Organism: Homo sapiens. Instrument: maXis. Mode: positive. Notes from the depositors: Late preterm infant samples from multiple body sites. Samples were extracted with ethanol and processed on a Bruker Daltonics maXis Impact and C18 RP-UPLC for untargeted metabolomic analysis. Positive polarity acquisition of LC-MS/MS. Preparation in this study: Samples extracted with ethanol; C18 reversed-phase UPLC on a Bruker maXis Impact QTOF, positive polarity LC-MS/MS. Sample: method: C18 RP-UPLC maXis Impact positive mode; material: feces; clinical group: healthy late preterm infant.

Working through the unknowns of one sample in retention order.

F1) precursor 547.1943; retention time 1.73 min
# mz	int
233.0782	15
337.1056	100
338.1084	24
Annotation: Ranked ion formulas (unconfirmed): C26H31N2O11+ (100% of fragment height). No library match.

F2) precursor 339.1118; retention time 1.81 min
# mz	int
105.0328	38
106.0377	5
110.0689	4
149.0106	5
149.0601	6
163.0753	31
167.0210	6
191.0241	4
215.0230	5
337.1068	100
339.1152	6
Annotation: Likely Diethylene glycol dibenzoate, O=C(OCCOCCOC(=O)c1ccccc1)c1ccccc1 (C18H18O5, [M+Na]+). The selected precursor is its M+2 isotope peak.

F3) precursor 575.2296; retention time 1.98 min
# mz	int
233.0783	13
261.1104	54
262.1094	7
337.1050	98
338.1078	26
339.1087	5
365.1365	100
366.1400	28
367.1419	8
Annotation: Likely formula C31H36O9 ([M+Na]+, ion C31H36NaO9+).

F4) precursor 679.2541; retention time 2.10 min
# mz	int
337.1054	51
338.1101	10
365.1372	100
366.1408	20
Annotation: Ranked ion formulas (unconfirmed): C40H39O10+ (100% of fragment height). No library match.

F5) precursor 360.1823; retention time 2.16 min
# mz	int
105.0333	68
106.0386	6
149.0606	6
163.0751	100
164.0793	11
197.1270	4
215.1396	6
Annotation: [M+NH4]+ of C20H22O5; best candidate, uncertain: Di(propylene glycol) dibenzoate, CC(COCC(C)OC(=O)c1ccccc1)OC(=O)c1ccccc1. Class: Benzene and substituted derivatives.
Peak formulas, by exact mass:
- m/z 163.0751 C10H11O2+
- m/z 149.0606 C9H9O2+
- m/z 105.0333 C7H5O+
Chance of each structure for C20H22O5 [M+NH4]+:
- Di(propylene glycol) dibenzoate, CC(COCC(C)OC(=O)c1ccccc1)OC(=O)c1ccccc1 0.63
- 2-(2-benzoyloxypropoxy)propyl benzoate, CC(COC(=O)c1ccccc1)OCC(C)OC(=O)c1ccccc1 0.14
- 2-(1-benzoyloxypropan-2-yloxy)propyl benzoate, CC(COC(=O)c1ccccc1)OC(C)COC(=O)c1ccccc1 0.06
- 3-(3-benzoyloxypropoxy)propyl benzoate, O=C(OCCCOCCCOC(=O)c1ccccc1)c1ccccc1 0.04
- something else 0.13

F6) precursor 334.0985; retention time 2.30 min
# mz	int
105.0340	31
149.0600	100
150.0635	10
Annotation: No confident formula. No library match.

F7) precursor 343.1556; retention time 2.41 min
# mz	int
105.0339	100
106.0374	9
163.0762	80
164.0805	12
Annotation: [M+H]+ of C20H22O5; best candidate, uncertain: Di(propylene glycol) dibenzoate, CC(COCC(C)OC(=O)c1ccccc1)OC(=O)c1ccccc1. Class: Benzene and substituted derivatives.
Peak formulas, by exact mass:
- m/z 163.0762 C10H11O2+
- m/z 105.0339 C7H5O+
Chance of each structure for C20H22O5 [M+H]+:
- Di(propylene glycol) dibenzoate, CC(COCC(C)OC(=O)c1ccccc1)OC(=O)c1ccccc1 0.60
- 2-(2-benzoyloxypropoxy)propyl benzoate, CC(COC(=O)c1ccccc1)OCC(C)OC(=O)c1ccccc1 0.11
- 3-(3-benzoyloxypropoxy)propyl benzoate, O=C(OCCCOCCCOC(=O)c1ccccc1)c1ccccc1 0.10
- 2-(1-benzoyloxypropan-2-yloxy)propyl benzoate, CC(COC(=O)c1ccccc1)OC(C)COC(=O)c1ccccc1 0.09
- something else 0.10

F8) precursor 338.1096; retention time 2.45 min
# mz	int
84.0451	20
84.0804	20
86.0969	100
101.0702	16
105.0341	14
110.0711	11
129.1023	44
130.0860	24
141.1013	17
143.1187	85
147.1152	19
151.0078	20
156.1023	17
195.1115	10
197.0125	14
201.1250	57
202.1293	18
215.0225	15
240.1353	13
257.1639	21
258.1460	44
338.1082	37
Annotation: Fragments with one fitting formula: 101.0702 C4H9N2O+, 86.0969 C5H12N+, 84.0804 C5H10N+, 84.0451 C4H6NO+. Ranked ion formulas (unconfirmed): C13H16N5O6+ (85% of fragment height). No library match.

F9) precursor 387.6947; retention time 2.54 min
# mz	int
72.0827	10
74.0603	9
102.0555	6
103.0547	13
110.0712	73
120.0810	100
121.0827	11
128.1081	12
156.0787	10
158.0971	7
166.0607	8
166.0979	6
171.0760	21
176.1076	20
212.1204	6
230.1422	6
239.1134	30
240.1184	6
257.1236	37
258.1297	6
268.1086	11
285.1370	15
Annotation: Fragments with one fitting formula: 102.0555 C4H8NO2+, 74.0603 C3H8NO+. No confident formula. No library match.

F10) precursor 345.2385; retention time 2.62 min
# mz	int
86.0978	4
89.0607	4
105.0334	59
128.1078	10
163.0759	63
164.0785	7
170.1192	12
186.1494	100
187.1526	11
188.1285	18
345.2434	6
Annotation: Likely formula C17H32N2O5 ([M+H]+, ion C17H33N2O5+). Class: Carboxylic acids and derivatives.
Peak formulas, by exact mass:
- m/z 188.1285 C9H18NO3+
- m/z 186.1494 C10H20NO2+
- m/z 170.1192 C9H16NO2+
- m/z 163.0759 C10H11O2+
- m/z 128.1078 C7H14NO+
- m/z 105.0334 C7H5O+
- m/z 86.0978 C5H12N+

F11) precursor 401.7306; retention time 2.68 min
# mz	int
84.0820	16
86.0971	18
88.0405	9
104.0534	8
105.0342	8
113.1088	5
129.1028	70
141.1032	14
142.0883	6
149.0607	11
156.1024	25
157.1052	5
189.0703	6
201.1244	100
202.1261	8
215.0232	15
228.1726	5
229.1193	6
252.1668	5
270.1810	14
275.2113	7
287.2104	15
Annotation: Fragments with one fitting formula: 113.1088 C6H13N2+, 88.0405 C3H6NO2+, 86.0971 C5H12N+, 84.0820 C5H10N+. No confident formula. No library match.

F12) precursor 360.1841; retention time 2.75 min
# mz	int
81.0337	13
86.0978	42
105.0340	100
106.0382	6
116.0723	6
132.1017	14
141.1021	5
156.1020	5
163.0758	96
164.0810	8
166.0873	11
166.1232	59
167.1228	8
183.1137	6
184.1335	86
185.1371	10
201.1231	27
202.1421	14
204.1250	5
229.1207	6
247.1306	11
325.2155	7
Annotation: Ion formula probably C20H26NO5+. A better scan would help confirm this.
Peak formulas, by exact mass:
- m/z 247.1306 C15H19O3+
- m/z 229.1207 C15H17O2+
- m/z 204.1250 C9H18NO4+
- m/z 202.1421 C10H20NO3+
- m/z 184.1335 C10H18NO2+
- m/z 166.1232 C10H16NO+
- m/z 166.0873 C9H12NO2+
- m/z 163.0758 C10H11O2+
- m/z 156.1020 C8H14NO2+
- m/z 132.1017 C6H14NO2+
- m/z 105.0340 C7H5O+
- m/z 86.0978 C5H12N+
- m/z 81.0337 C5H5O+
Chance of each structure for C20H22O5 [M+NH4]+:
- Di(propylene glycol) dibenzoate, CC(COCC(C)OC(=O)c1ccccc1)OC(=O)c1ccccc1 0.30
- 2-(2-benzoyloxypropoxy)propyl benzoate, CC(COC(=O)c1ccccc1)OCC(C)OC(=O)c1ccccc1 0.08
- 3-(2-benzoyloxypropoxy)propyl benzoate, CC(COCCCOC(=O)c1ccccc1)OC(=O)c1ccccc1 0.07
- 2-(1-benzoyloxypropan-2-yloxy)propyl benzoate, CC(COC(=O)c1ccccc1)OC(C)COC(=O)c1ccccc1 0.04
- 3-(3-benzoyloxypropoxy)propyl benzoate, O=C(OCCCOCCCOC(=O)c1ccccc1)c1ccccc1 0.03
- something else 0.48

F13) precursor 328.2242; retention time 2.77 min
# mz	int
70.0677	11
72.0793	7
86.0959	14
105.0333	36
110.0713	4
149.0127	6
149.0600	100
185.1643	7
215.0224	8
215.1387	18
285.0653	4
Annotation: Likely formula C16H29N3O4 ([M+H]+, ion C16H30N3O4+). A better scan would help confirm this.
Peak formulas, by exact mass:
- m/z 215.1387 C10H19N2O3+
- m/z 185.1643 C10H21N2O+
- m/z 149.0600 C9H9O2+
- m/z 110.0713 C5H8N3+
- m/z 105.0333 C7H5O+
- m/z 86.0959 C5H12N+
- m/z 72.0793 C4H10N+

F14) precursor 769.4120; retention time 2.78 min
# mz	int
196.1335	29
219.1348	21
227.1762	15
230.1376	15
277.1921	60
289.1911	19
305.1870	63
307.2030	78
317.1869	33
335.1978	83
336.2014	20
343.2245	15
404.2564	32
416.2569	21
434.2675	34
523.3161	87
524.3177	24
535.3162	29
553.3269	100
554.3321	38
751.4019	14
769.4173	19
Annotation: Neutral losses: H2O to 751.4019. No confident formula. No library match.

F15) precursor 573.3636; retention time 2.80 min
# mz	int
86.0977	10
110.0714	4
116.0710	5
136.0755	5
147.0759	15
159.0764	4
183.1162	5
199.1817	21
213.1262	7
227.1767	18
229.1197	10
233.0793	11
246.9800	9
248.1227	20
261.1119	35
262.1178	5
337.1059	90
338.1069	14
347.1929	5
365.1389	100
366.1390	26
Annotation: [M+H]+ of C26H48N6O8; a weak lead is CCC(C)C(NC(=O)C(N)CC(C)C)C(=O)NC(C(=O)NC(C(=O)NC(CCC(N)=O)C(=O)O)C(C)O)C(C)C or something close to it. A better scan would help confirm this.
Peak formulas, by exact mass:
- m/z 365.1389 C11H21N6O8+
- m/z 347.1929 C14H27N4O6+
- m/z 337.1059 C9H17N6O8+
- m/z 248.1227 C9H18N3O5+
- m/z 213.1262 C15H17O+
- m/z 199.1817 C11H23N2O+
- m/z 183.1162 C14H15+
- m/z 159.0764 C6H11N2O3+
- m/z 147.0759 C5H11N2O3+
- m/z 136.0755 C8H10NO+
- m/z 116.0710 C5H10NO2+
- m/z 110.0714 C5H8N3+
- m/z 86.0977 C5H12N+
Chance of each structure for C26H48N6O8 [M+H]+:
- CCC(C)C(NC(=O)C(N)CC(C)C)C(=O)NC(C(=O)NC(C(=O)NC(CCC(N)=O)C(=O)O)C(C)O)C(C)C 0.20
- something else 0.80
